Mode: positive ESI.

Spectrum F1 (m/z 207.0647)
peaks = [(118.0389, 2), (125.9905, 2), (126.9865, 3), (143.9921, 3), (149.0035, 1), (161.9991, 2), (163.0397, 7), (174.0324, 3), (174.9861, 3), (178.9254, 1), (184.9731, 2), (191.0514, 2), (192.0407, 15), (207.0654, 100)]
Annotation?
The ion is C11H11O4+. Eluted at 3.0 min.

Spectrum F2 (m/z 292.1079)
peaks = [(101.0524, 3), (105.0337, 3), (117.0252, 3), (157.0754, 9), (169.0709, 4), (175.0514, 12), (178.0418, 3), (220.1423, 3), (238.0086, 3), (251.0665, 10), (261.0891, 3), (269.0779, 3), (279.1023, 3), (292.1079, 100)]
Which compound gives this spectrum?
By mass alone: 169.0709 C6H9N4O2+, 157.0754 C10H9N2+. Eluted at 3.0 min.

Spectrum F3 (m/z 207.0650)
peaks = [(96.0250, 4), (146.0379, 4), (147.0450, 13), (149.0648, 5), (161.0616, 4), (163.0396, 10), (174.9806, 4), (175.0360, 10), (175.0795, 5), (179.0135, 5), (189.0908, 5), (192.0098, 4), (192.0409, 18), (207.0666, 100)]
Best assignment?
Losses from the precursor: C2H4O2 to 147.0450. Eluted at 3.0 min.

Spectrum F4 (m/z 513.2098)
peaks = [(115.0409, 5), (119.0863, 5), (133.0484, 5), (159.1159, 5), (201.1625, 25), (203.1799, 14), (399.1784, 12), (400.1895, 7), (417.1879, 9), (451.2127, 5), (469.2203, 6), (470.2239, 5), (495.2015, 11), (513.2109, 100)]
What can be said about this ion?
Losses from the precursor: CO2 to 469.2203. By mass alone: 159.1159 C12H15+. Formula candidates: C27H28F3N4O3+ (84% of fragment height). Eluted at 3.0 min.

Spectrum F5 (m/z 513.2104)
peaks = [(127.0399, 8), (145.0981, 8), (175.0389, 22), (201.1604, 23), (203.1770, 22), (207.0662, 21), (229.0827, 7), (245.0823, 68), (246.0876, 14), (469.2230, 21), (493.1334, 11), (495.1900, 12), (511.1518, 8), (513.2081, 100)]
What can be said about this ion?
Tentative composition C26H34NaO9+. This scan alone may not settle the call. Eluted at 3.1 min.

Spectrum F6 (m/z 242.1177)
peaks = [(103.0518, 4), (120.0374, 5), (120.0807, 100, "C8H10N+"), (121.0838, 5), (123.0829, 4), (131.0489, 7, "C9H7O+"), (170.0580, 4), (171.0717, 4), (175.0390, 8), (177.0518, 3), (189.0536, 16), (200.1053, 4), (218.0678, 5), (218.9868, 4)]
Annotation?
Likely formula C15H15NO2 ([M+H]+, ion C15H16NO2+). This scan alone may not settle the call. (p = 0.76). Eluted at 3.1 min.

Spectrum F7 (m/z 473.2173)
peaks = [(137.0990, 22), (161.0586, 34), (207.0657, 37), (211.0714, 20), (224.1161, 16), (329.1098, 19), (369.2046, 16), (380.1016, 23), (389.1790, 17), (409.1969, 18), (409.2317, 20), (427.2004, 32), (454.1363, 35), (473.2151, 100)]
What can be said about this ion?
Tentative composition C26H33O8+. This scan alone may not settle the call. Some main peaks are unassigned, so the spectrum may be mixed. Eluted at 3.1 min.

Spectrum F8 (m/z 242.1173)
peaks = [(120.0793, 100, "C8H10N+"), (121.0804, 7), (130.0730, 7), (131.0457, 16), (134.0954, 8, "C9H12N+"), (159.0477, 13), (173.0598, 7, "C11H9O2+ (loss of C4H7N)"), (181.1035, 7), (187.0544, 12), (189.0456, 12), (190.0582, 8), (201.0413, 7), (202.9792, 6), (225.1506, 9)]
Best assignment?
Likely formula C15H15NO2 ([M+H]+, ion C15H16NO2+). This scan alone may not settle the call. (p = 0.78). Eluted at 3.1 min.

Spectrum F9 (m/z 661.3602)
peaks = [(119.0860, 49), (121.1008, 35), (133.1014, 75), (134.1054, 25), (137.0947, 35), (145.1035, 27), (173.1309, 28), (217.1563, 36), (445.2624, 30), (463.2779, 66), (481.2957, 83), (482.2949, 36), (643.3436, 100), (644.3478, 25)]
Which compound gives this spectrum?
Losses from the precursor: C6H12O6 to 481.2957. By mass alone: 121.1008 C9H13+. Eluted at 3.1 min.

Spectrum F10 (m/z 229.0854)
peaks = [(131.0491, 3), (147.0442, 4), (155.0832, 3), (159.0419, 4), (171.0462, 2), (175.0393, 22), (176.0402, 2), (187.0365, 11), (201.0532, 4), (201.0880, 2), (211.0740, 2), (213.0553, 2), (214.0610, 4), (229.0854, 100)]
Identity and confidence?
The ion is C14H13O3+. This scan alone may not settle the call. Eluted at 3.2 min.

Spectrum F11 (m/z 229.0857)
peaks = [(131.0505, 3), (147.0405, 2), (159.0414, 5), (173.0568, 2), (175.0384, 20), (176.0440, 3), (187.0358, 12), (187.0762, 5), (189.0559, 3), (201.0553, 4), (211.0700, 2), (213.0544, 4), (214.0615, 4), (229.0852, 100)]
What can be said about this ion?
The ion is C14H13O3+. This scan alone may not settle the call. Eluted at 3.2 min.

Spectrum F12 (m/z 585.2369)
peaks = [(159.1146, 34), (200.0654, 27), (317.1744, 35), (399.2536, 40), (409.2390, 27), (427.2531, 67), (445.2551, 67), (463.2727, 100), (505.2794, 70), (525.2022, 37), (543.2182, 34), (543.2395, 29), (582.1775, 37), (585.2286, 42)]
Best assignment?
Losses from the precursor: SO3 to 505.2794. Eluted at 3.2 min.

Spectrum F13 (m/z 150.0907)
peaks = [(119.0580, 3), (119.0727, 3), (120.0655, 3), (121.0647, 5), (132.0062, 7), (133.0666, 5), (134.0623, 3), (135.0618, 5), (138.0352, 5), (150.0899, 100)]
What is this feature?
Tentative composition C9H12NO+. Eluted at 3.2 min.

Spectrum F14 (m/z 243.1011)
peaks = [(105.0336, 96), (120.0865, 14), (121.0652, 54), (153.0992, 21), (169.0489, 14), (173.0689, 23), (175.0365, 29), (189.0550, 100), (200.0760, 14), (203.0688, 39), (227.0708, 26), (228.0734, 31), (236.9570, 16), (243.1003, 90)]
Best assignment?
Tentative composition C15H15O3+. Eluted at 3.3 min.

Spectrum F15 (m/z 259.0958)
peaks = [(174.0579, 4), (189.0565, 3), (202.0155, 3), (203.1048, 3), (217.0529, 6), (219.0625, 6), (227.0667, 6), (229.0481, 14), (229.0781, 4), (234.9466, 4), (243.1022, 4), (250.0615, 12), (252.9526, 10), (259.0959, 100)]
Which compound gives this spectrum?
The ion is C15H15O4+. Eluted at 3.3 min.

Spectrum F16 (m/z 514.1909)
peaks = [(148.1125, 4), (160.1112, 10, "C11H14N+"), (162.1259, 3), (165.1137, 5), (192.1388, 28), (193.1423, 3), (206.1174, 16, "C12H16NO2+"), (220.1328, 23, "C13H18NO2+"), (221.1367, 2), (248.1331, 4), (266.1382, 100, "C14H20NO4+"), (267.1386, 23), (268.1502, 2), (284.0881, 3)]
What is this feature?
Tentative composition C23H32NO12+. This ion alone may not settle the call. (p = 0.67). Eluted at 3.3 min.

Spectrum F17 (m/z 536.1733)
peaks = [(113.0200, 5, "C3H6NaO3+"), (176.0665, 3, "C8H11NNaO2+"), (207.0626, 3, "C9H12NaO4+"), (235.1695, 3), (270.1125, 3), (281.0869, 3), (287.1574, 2), (288.0671, 4, "C9H15NNaO8+"), (288.1201, 60, "C14H19NNaO4+"), (289.1281, 7, "C14H20NNaO4+•"), (308.0861, 3), (492.1798, 7), (533.1738, 4), (536.1744, 100, "precursor")]
What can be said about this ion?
Tentative composition C23H31NNaO12+. This scan alone may not settle the call. (p = 0.69). Eluted at 3.3 min.

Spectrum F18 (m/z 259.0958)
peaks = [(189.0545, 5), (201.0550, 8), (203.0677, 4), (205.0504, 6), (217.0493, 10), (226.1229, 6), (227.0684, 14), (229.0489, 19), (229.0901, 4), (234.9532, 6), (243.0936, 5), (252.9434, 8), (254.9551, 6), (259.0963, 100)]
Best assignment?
The ion is C15H15O4+. Eluted at 3.3 min.

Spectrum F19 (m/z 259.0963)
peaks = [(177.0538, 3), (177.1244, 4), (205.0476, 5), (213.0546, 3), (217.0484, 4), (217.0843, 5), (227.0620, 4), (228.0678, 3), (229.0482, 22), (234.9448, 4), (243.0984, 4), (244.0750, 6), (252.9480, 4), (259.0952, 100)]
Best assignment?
Tentative composition C15H15O4+. Eluted at 3.3 min.

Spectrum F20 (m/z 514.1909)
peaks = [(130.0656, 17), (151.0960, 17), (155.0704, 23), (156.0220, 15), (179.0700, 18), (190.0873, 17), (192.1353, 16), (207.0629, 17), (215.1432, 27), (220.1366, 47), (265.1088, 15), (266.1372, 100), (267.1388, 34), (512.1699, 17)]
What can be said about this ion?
Tentative composition C23H32NO12+. This ion alone may not settle the call. Eluted at 3.3 min.

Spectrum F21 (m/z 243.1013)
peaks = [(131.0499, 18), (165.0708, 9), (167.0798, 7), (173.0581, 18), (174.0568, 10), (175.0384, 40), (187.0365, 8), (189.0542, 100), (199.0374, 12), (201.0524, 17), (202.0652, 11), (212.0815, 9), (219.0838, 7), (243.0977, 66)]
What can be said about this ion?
Losses from the precursor: C5H8 to 175.0384. Formula candidates: C15H15O3+ (26% of fragment height). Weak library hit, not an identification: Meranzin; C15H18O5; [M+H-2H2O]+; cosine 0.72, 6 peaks. Eluted at 3.4 min.

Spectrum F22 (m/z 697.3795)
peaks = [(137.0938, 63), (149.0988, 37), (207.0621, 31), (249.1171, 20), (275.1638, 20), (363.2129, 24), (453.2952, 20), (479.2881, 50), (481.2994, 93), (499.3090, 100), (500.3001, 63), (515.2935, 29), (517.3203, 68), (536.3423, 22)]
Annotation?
Tentative composition C36H57O13+. This scan alone may not settle the call. Eluted at 3.4 min.

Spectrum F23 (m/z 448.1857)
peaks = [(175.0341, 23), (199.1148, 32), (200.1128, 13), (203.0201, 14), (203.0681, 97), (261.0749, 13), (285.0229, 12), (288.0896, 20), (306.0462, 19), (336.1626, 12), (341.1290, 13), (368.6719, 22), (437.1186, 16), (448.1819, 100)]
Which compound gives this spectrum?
Unknown. Eluted at 3.5 min.

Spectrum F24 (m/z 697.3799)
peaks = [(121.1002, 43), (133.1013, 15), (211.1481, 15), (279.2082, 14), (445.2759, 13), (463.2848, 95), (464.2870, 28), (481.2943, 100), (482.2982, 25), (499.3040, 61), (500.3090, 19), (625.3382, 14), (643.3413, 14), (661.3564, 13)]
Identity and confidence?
Likely formula C36H56O13 ([M+H]+, ion C36H57O13+). Eluted at 3.5 min.

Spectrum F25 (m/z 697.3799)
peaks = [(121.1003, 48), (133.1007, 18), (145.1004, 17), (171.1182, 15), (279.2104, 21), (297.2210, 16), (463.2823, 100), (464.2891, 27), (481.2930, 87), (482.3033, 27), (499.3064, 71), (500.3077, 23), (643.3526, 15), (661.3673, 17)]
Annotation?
Tentative composition C36H57O13+. This scan alone may not settle the call. Eluted at 3.5 min.

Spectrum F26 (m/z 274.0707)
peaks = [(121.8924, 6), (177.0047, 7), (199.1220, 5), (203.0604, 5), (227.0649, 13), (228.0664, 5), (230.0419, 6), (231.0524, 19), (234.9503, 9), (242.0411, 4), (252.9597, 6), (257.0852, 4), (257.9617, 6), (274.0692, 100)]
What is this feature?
Tentative composition C14H12NO5+. This scan alone may not settle the call. Eluted at 3.6 min.

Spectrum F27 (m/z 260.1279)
peaks = [(122.0597, 11), (150.0556, 7), (176.0684, 3), (184.0734, 3), (201.0542, 3), (204.0652, 100, "C11H10NO3+ (loss of C4H8)"), (205.0492, 3), (205.0703, 6), (217.0508, 11), (217.0872, 4), (227.0673, 3), (229.0508, 6), (244.0764, 4), (260.1266, 34, "precursor")]
What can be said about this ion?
Tentative composition C15H18NO3+. This ion alone may not settle the call. (p = 0.60). Eluted at 3.6 min.

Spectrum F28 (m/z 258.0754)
peaks = [(186.0534, 2, "C11H8NO2+ (loss of C3H4O2)"), (201.0564, 2), (214.0538, 2), (215.0285, 2), (215.0561, 7, "C12H9NO3+•"), (216.9256, 2), (227.0688, 2), (229.0466, 5), (230.0802, 2, "C13H12NO3+ (loss of CO)"), (234.9521, 2), (243.0519, 25, "C13H9NO4+•"), (244.0544, 4), (252.9454, 3), (258.0755, 100, "precursor")]
Annotation?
Tentative composition C14H12NO4+. This scan alone may not settle the call. (p = 0.75). Eluted at 3.7 min.

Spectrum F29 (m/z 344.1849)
peaks = [(105.0099, 5), (105.0321, 51, "C7H5O+"), (106.0366, 7), (121.0640, 12, "C8H9O+"), (145.0704, 6), (187.1087, 27), (205.1218, 11, "C13H17O2+"), (225.0735, 6), (308.1212, 5), (308.1627, 100, "C20H22NO2+ (loss of 2 H2O)"), (309.1659, 24), (326.1769, 48), (327.1736, 15), (333.6800, 6)]
Identity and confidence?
The ion is C20H26NO4+. This scan alone may not settle the call. (p = 0.95). Eluted at 3.7 min.

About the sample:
Species: Citrus sinensis
Instrument: maXis 4G
Preparation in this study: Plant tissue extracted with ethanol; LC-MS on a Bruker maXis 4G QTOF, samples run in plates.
This injection: genotype: rootstock: 897 (Cleo x Flying Dragon Trifoliate); hlb disease rating: 2.5; health: Survivor; strain: Ruby Red; material: Roots
Data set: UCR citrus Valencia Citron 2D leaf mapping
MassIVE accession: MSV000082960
